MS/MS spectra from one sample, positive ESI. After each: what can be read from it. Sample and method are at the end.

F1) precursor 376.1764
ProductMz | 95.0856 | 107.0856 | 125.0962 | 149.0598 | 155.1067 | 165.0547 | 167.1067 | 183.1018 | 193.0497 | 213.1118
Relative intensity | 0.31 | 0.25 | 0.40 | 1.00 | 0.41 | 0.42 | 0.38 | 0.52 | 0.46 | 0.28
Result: [M+NH4]+ of C20H22O6; a weak lead is Triethylene glycol dibenzoate, O=C(OCCOCCOCCOC(=O)c1ccccc1)c1ccccc1 or something close to it. Estimated probability 0.68. tR 200 s.
Annotated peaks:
95.0856: C7H11+
107.0856: C8H11+
125.0962: C8H13O+
149.0598: C9H9O2+
155.1067: C9H15O2+
165.0547: C9H9O3+
167.1067: C10H15O2+
183.1018: C10H15O3+ (loss of C10H11NO3)
193.0497: C10H9O4+ (loss of C10H17NO2)
213.1118: C11H17O4+ (loss of C9H9NO2)
Candidates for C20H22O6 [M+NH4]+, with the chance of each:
Triethylene glycol dibenzoate, O=C(OCCOCCOCCOC(=O)c1ccccc1)c1ccccc1 25%
other 75%

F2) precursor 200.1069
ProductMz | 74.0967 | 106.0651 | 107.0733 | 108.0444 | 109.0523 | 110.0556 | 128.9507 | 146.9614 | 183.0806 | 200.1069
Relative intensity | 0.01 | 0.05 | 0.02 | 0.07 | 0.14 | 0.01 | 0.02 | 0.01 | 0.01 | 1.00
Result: Likely formula C13H13NO ([M+H]+, ion C13H14NO+). Likely class: Benzene and substituted derivatives. Estimated probability 1.00. tR 200 s.
Annotated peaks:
106.0651: C7H8N+ (loss of C6H6O)
107.0733: C7H9N+•
108.0444: C6H6NO+ (loss of C7H8)
109.0523: C6H7NO+•
183.0806: C13H11O+ (loss of NH3)
200.1069: C13H14NO+ (precursor)
Candidates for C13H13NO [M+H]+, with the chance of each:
p-(p-Toluidino)phenol, Cc1ccc(Nc2ccc(O)cc2)cc1 16%
4-(2-methylanilino)phenol, Cc1ccccc1Nc1ccc(O)cc1 3%
other 81%

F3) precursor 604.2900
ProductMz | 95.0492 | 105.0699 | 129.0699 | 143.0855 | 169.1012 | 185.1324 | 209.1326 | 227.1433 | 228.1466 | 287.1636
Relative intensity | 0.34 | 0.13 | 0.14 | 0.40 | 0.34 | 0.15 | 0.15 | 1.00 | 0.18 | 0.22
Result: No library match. Formula candidates: C35H42NO8+, score 0.17. Small ions: 169.1012 C13H13+, 143.0855 C11H11+, 129.0699 C10H9+, 105.0699 C8H9+. tR 201 s.

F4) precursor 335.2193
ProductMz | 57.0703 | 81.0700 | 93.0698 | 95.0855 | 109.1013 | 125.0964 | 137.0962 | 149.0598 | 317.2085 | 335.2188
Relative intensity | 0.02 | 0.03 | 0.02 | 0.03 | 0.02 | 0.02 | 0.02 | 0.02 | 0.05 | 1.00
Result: Tentative composition C18H32NaO4+. Estimated probability 0.78. tR 201 s.
Annotated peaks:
57.0703: C4H9+
81.0700: C6H9+
93.0698: C7H9+
95.0855: C7H11+
109.1013: C8H13+
125.0964: C8H13O+
137.0962: C9H13O+ (loss of C9H19NaO3)
149.0598: C9H9O2+ (loss of C9H23NaO2)
317.2085: C18H30NaO3+ (loss of H2O)
335.2188: C18H32NaO4+ (precursor)

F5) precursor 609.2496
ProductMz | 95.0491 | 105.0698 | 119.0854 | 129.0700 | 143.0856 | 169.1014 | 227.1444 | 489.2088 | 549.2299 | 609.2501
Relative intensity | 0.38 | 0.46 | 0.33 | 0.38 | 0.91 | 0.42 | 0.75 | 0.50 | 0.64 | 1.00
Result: Likely formula C28H42O13 ([M+Na]+, ion C28H42NaO13+). Estimated probability 0.84. tR 202 s.
Annotated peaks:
95.0491: C6H7O+
105.0698: C8H9+
119.0854: C9H11+
129.0700: C10H9+
143.0856: C11H11+
169.1014: C13H13+
227.1444: C16H19O+
549.2299: C26H38NaO11+ (loss of C2H4O2)
609.2501: C28H42NaO13+ (precursor)

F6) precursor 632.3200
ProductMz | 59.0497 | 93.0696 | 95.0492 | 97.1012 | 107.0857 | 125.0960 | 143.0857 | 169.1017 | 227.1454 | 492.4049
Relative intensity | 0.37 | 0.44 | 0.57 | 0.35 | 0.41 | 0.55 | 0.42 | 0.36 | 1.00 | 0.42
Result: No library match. No formula scored well. Small ions: 169.1017 C13H13+, 143.0857 C11H11+, 107.0857 C8H11+, 97.1012 C7H13+, 93.0696 C7H9+, 59.0497 C3H7O+. tR 202 s.

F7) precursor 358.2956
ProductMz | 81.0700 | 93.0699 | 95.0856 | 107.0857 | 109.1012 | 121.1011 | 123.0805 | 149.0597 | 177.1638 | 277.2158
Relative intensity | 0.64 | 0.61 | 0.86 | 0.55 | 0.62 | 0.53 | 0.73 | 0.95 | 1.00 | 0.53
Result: Tentative composition C20H40NO4+. Estimated probability 0.59. tR 202 s.
Annotated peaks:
81.0700: C6H9+
93.0699: C7H9+
95.0856: C7H11+
107.0857: C8H11+
109.1012: C8H13+
121.1011: C9H13+
123.0805: C8H11O+
149.0597: C9H9O2+
177.1638: C13H21+ (loss of C7H19NO4)
277.2158: C18H29O2+ (loss of C2H11NO2)

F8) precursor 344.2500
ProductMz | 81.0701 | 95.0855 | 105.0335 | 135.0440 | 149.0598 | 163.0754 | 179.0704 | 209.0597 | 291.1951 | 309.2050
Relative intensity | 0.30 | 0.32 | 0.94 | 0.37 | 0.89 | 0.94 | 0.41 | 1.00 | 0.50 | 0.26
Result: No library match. No formula scored well. Small ions: 95.0855 C7H11+, 81.0701 C6H9+. tR 202 s.

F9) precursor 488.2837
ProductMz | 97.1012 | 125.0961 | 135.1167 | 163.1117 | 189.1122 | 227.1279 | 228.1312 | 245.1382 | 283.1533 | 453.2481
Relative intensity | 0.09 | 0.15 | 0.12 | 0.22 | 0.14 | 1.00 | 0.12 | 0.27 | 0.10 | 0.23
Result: Tentative composition C24H42NO9+. This ion alone may not settle the call. Estimated probability 0.72. tR 202 s.
Annotated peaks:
97.1012: C7H13+
125.0961: C8H13O+
135.1167: C10H15+
163.1117: C11H15O+
189.1122: C9H17O4+
227.1279: C12H19O4+
245.1382: C12H21O5+
283.1533: C15H23O5+
453.2481: C24H37O8+ (loss of H2O + NH3)

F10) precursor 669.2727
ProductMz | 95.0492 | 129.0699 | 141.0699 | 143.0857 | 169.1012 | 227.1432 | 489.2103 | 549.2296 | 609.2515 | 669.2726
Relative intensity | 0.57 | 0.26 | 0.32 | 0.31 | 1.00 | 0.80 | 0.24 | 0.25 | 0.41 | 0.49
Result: Likely formula C30H46O15 ([M+Na]+, ion C30H46NaO15+). This ion alone may not settle the call. Estimated probability 0.82. tR 202 s.
Annotated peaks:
95.0492: C6H7O+
129.0699: C10H9+
141.0699: C11H9+
143.0857: C11H11+
169.1012: C13H13+
227.1432: C16H19O+
489.2103: C24H34NaO9+ (loss of C6H12O6)
609.2515: C28H42NaO13+ (loss of C2H4O2)
669.2726: C30H46NaO15+ (precursor)

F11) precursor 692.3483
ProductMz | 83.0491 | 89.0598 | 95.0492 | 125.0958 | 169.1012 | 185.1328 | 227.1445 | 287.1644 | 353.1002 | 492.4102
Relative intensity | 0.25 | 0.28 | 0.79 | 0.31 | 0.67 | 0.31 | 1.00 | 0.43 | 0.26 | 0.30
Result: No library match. No formula scored well. Small ions: 169.1012 C13H13+, 89.0598 C4H9O2+. Possible markers: 89.0598 (polyethylene glycol unit). tR 203 s.

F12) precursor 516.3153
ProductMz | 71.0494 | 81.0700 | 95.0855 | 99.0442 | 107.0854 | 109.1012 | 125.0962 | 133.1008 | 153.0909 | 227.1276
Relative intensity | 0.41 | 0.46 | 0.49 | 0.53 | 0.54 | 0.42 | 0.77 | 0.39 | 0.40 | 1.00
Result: Tentative composition C26H46NO9+. Estimated probability 0.51. tR 203 s.
Annotated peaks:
71.0494: C4H7O+
81.0700: C6H9+
95.0855: C7H11+
99.0442: C5H7O2+
107.0854: C8H11+
109.1012: C8H13+
125.0962: C8H13O+
133.1008: C10H13+
153.0909: C9H13O2+
227.1276: C12H19O4+
Candidates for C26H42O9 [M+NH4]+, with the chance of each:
Pseudomonic acid D, CC(=CC(=O)OCCCCC=CCCC(=O)O)CC1OCC(CC2OC2C(C)C(C)O)C(O)C1O 43%
other 57%

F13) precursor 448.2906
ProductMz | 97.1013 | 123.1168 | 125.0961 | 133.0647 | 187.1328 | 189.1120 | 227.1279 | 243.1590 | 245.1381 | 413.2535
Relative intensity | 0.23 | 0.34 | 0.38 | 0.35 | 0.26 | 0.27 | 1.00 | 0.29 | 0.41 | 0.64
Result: Tentative composition C22H42NO8+. tR 203 s.
Annotated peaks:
97.1013: C7H13+
123.1168: C9H15+
125.0961: C8H13O+
133.0647: C9H9O+
187.1328: C10H19O3+
189.1120: C9H17O4+
227.1279: C12H19O4+
243.1590: C13H23O4+
245.1381: C12H21O5+
413.2535: C22H37O7+ (loss of H2O + NH3)

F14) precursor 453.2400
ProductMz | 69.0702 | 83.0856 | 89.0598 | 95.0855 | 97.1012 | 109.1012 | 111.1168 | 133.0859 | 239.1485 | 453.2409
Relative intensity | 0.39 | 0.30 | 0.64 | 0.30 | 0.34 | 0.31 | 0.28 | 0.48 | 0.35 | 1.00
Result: Tentative composition C26H38KO4+. This ion alone may not settle the call. Estimated probability 0.69. tR 204 s.
Annotated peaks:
69.0702: C5H9+
83.0856: C6H11+
95.0855: C7H11+
97.1012: C7H13+
109.1012: C8H13+
111.1168: C8H15+
453.2409: C26H38KO4+ (precursor)

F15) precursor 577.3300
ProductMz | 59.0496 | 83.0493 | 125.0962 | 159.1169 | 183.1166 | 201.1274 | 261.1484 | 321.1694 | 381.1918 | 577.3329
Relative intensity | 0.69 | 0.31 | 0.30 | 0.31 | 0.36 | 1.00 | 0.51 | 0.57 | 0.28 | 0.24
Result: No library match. Formula candidates: C32H50O7P+, score 0.17. Small ions: 159.1169 C12H15+, 59.0496 C3H7O+. tR 204 s.

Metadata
Sample origin: Homo sapiens
Mass spectrometer: Q Exactive
Sample: extract: ethanol-water (9:1); method: C18 reverse phase, positive ESI, Q Exactive; time: day 2; material: arm skin swab
